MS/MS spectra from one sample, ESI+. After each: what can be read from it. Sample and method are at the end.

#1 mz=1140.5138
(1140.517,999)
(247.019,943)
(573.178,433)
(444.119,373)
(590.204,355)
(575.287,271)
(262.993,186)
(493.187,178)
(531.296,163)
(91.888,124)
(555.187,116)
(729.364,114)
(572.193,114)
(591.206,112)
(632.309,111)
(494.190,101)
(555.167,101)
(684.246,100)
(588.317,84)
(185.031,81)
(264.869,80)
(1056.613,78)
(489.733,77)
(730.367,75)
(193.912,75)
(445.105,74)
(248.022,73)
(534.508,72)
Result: Best ion formula, uncertain: C58H74N7O17+. Estimated probability 0.66. tR 8.2 min.
Structure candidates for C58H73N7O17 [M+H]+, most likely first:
24% Anidulafungin, CCCCCOc1ccc(-c2ccc(-c3ccc(C(=O)NC4CC(O)C(O)NC(=O)C5C(O)C(C)CN5C(=O)C(C(C)O)NC(=O)C(C(O)C(O)c5ccc(O)cc5)NC(=O)C5CC(O)CN5C(=O)C(C(C)O)NC4=O)cc3)cc2)cc1
76% none of these

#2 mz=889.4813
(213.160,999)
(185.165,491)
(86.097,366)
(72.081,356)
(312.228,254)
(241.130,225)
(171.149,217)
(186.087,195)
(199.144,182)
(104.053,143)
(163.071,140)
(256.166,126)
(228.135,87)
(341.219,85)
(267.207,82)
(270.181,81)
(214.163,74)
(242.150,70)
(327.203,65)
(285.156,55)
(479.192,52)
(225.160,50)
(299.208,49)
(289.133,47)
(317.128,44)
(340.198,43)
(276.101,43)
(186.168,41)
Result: Likely formula C38H68N10O12S ([M+H]+, ion C38H69N10O12S+). Estimated probability 0.81. tR 7.6 min.
Annotated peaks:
72.081 C4H10N+
86.097 C5H12N+
104.053 C4H10NS+
171.149 C9H19N2O+
185.165 C10H21N2O+
186.087 C7H12N3O3+
199.144 C10H19N2O2+

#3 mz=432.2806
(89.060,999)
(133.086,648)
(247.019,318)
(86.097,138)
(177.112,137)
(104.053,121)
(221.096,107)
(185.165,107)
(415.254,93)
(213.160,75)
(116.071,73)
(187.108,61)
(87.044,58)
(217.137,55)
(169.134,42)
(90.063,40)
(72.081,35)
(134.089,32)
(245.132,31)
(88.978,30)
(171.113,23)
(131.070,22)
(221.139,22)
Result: [M+NH4]+ of C18H38O10, probably Nonaethylene glycol, OCCOCCOCCOCCOCCOCCOCCOCCOCCO. Class: Organooxygen compounds. Estimated probability 0.82. tR 6.5 min.
Annotated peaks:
87.044 C4H7O2+
89.060 C4H9O2+
133.086 C6H13O3+
177.112 C8H17O4+
415.254 C18H39O10+ loss of NH3
Structure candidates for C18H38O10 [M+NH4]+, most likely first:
82% Nonaethylene glycol, OCCOCCOCCOCCOCCOCCOCCOCCOCCO
18% none of these

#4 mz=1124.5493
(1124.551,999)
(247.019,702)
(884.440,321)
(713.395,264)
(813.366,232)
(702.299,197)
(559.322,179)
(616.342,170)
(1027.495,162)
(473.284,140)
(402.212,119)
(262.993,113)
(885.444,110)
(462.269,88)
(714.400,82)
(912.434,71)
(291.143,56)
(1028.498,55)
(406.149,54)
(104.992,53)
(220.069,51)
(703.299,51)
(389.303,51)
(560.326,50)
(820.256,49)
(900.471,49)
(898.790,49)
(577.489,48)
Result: Likely formula C53H75N13O13 ([M+Na]+, ion C53H75N13NaO13+). This ion alone may not settle the call. Estimated probability 0.84. tR 8.0 min.

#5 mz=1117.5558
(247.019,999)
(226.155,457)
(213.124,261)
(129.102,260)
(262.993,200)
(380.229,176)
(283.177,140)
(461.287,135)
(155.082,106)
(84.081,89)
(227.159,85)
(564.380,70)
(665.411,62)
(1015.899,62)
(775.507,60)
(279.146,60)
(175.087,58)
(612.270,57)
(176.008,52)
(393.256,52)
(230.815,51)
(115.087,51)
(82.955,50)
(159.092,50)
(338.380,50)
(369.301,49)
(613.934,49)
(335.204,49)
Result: Low-mass fragments fit 115.087 C5H11N2O+, 84.081 C5H10N+. No formula scored well. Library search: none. tR 7.7 min.

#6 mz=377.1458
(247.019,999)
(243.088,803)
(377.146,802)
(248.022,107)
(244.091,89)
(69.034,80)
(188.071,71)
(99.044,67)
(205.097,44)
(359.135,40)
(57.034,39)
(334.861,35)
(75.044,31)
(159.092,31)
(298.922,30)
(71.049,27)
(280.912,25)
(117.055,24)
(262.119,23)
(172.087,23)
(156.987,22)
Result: The ion is C17H21N4O6+. tR 6.3 min.

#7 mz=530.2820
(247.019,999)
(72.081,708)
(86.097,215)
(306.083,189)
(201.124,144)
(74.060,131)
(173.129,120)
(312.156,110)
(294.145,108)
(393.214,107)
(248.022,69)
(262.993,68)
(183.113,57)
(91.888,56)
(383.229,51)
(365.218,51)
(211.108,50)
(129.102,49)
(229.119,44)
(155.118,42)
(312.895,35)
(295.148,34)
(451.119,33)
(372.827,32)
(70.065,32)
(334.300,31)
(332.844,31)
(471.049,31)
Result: Low-mass fragments fit 86.097 C5H12N+, 74.060 C3H8NO+, 72.081 C4H10N+. Commonly read as 86.097 (leucine or isoleucine immonium), though other structures fit. No formula scored well. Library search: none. tR 6.2 min.

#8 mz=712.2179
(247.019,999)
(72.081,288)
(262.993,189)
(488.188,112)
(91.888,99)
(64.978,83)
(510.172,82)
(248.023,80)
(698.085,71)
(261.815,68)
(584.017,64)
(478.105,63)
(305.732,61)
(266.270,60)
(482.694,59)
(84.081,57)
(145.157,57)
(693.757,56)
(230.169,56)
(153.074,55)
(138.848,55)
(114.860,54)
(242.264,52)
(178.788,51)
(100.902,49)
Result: Low-mass fragments fit 84.081 C5H10N+, 72.081 C4H10N+. No formula scored well. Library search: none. tR 7.0 min.

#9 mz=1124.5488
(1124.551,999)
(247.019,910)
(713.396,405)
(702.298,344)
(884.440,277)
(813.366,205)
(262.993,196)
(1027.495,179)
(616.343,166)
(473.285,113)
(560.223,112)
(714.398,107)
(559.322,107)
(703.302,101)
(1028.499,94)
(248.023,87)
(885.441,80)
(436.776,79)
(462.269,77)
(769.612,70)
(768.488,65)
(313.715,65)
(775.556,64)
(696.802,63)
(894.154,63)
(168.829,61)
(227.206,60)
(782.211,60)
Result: Likely formula C53H75N13O13 ([M+Na]+, ion C53H75N13NaO13+). This ion alone may not settle the call. Estimated probability 0.84. tR 9.0 min.

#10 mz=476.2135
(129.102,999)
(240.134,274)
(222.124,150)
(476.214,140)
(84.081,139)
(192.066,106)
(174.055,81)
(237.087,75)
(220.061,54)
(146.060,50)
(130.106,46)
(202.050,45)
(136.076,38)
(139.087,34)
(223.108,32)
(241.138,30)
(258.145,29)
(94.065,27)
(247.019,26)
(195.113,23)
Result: Best ion formula, uncertain: C22H30N5O7+. Estimated probability 0.71. tR 5.7 min.
Annotated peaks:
84.081 C5H10N+
129.102 C6H13N2O+
146.060 C9H8NO+
174.055 C10H8NO2+
192.066 C10H10NO3+
202.050 C11H8NO3+
222.124 C11H16N3O2+
237.087 C11H13N2O4+
240.134 C11H18N3O3+
476.214 C22H30N5O7+ (precursor)

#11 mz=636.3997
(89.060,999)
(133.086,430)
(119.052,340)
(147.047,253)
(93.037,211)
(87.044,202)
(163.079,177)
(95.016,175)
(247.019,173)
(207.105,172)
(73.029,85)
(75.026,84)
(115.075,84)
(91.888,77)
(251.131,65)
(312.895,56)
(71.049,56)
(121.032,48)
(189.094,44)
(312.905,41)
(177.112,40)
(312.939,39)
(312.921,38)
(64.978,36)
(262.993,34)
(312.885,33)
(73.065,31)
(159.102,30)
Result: Low-mass fragments fit 89.060 C4H9O2+, 87.044 C4H7O2+, 73.029 C3H5O2+. Commonly read as 89.060 (polyethylene glycol unit), though other structures fit. No formula scored well. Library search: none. tR 10.3 min.

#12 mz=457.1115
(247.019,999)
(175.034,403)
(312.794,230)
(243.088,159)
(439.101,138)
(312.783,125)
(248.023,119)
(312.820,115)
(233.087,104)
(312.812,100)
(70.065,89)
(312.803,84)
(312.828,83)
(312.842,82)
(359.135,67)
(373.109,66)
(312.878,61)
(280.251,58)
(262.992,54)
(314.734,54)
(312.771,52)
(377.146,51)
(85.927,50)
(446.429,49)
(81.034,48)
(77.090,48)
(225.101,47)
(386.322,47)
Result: Best ion formula, uncertain: C17H22N4O9P+. A better scan would help confirm this. tR 5.7 min.

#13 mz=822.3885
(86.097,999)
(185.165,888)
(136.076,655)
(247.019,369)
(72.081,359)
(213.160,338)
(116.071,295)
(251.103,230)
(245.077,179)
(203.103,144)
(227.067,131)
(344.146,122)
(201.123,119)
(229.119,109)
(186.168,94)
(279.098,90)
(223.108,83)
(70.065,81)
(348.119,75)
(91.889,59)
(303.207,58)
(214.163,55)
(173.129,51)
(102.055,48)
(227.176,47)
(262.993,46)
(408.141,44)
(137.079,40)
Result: Low-mass fragments fit 116.071 C5H10NO2+, 86.097 C5H12N+, 72.081 C4H10N+, 70.065 C4H8N+. Commonly read as 86.097 (leucine or isoleucine immonium), though other structures fit. No formula scored well. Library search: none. tR 6.4 min.

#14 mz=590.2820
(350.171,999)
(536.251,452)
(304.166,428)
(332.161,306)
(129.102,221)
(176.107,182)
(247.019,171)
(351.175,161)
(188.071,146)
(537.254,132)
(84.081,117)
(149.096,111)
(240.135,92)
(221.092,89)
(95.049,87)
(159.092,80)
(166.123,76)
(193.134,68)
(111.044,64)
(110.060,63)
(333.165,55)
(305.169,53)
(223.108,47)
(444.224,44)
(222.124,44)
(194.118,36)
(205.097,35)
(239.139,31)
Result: Neutral losses: 3 H2O to 536.251. Low-mass fragments fit 84.081 C5H10N+. No formula scored well. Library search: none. tR 7.1 min.

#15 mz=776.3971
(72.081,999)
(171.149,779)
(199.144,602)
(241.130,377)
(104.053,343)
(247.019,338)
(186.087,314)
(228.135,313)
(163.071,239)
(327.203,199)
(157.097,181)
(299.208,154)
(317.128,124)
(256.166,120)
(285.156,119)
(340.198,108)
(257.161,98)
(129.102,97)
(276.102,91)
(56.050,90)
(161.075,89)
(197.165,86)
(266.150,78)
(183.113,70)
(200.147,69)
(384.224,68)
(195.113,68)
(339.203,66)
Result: Low-mass fragments fit 72.081 C4H10N+, 56.050 C3H6N+. No formula scored well. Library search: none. tR 6.4 min.

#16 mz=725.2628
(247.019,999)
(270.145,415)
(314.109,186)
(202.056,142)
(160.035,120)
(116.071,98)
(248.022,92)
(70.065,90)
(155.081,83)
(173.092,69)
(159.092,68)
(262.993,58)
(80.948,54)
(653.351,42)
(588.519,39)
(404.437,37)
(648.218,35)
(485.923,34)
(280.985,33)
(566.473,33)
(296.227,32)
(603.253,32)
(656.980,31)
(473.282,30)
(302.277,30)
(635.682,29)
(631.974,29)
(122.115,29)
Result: Low-mass fragments fit 116.071 C5H10NO2+, 70.065 C4H8N+. No formula scored well. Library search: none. tR 8.1 min.

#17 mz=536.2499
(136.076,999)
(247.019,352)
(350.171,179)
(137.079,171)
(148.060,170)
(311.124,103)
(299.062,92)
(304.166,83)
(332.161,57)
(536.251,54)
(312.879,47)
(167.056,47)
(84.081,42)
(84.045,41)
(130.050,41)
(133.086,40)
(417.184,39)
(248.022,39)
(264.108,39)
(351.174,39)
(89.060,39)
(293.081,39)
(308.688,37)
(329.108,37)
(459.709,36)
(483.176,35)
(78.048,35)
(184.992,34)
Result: Ranked ion formulas (unconfirmed): C27H38NO10+ (90% of fragment height). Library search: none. tR 7.2 min.

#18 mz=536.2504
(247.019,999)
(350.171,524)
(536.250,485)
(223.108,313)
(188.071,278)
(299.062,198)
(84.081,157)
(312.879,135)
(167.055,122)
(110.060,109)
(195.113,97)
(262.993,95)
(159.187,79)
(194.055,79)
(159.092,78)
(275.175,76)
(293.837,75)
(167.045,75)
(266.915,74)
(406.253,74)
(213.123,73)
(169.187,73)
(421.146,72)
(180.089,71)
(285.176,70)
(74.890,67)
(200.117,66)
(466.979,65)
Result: Low-mass fragments fit 159.187 C9H23N2+, 84.081 C5H10N+. Commonly read as 84.081 (lysine or pipecolate immonium), though other structures fit. No formula scored well. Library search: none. tR 7.7 min.

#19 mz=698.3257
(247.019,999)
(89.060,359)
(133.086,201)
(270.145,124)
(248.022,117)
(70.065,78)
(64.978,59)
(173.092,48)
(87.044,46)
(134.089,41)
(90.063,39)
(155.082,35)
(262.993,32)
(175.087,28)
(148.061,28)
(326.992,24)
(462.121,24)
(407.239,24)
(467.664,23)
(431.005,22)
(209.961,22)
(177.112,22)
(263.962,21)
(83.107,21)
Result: Best ion formula, uncertain: C32H44N9O9+. This ion alone may not settle the call. Estimated probability 0.83. tR 8.0 min.
Annotated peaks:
70.065 C4H8N+
87.044 C4H7O2+
173.092 C7H13N2O3+

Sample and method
Organism or sample type: Viperidae (Kaznakovi's viper)
Mass spectrometer: Q Exactive
Study design: Viper venom was analysed by standard proteomics, native proteomics in buffer, and native proteomics with added zinc to test metal binding. The design compares venom prepared without buffer, with buffer, and with buffer plus zinc.
Sample: treatment: native buffer without zinc; material: venom
Project: Testing native proteomics and metal binding on venom
Keywords: Kaznakovi's viper, venom
MassIVE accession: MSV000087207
